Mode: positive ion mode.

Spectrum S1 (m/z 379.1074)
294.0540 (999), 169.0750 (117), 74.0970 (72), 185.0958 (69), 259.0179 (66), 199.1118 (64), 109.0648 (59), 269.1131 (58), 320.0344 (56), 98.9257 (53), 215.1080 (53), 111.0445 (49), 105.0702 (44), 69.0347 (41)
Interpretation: [M+H]+ of C16H18N4O5S; probably Torasemidecarboxylic acid, CC(C)NC(=O)NS(=O)(=O)c1cnccc1Nc1cccc(C(=O)O)c1 or a near isomer. RT 207 s.
Possible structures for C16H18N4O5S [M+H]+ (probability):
- 0.47 Torasemidecarboxylic acid, CC(C)NC(=O)NS(=O)(=O)c1cnccc1Nc1cccc(C(=O)O)c1
- 0.05 CCCNC(=O)NS(=O)(=O)c1cnccc1Nc1cccc(C(=O)O)c1 (in silico)
- 0.03 CC(C)NC(=O)NS(=O)(=O)c1cnccc1Nc1ccc(C(=O)O)cc1 (in silico)
- 0.45 something else
Peak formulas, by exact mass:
- 320.0344: C13H10N3O5S+ (C3H9N lost)
- 294.0540: C12H12N3O4S+ (C4H7NO lost)
- 269.1131: C12H17N2O5+ (C4H2N2S lost)
- 259.0179: C12H7N2O3S+ (C4H12N2O2 lost)
- 215.1080: C14H15O2+ (C2H4N4O3S lost)
- 199.1118: C14H15O+ (C2H4N4O4S lost)
- 185.0958: C13H13O+ (C3H6N4O4S lost)
- 111.0445: C6H7O2+
- 109.0648: C7H9O+
- 105.0702: C8H9+
- 74.0970: C4H12N+

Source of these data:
Source given for the study: environmental samples
Mass spectrometer: Q Exactive HF
Preparation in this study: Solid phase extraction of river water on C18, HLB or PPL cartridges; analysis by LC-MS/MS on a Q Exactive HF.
Sample: extract: HLB solid phase extraction; material: river water dissolved organic matter
Title: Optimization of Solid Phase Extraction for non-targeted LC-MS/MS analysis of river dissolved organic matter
Tags: DOM, River, Non-targeted metabolomics, SPE, LC-MS/MS
Repository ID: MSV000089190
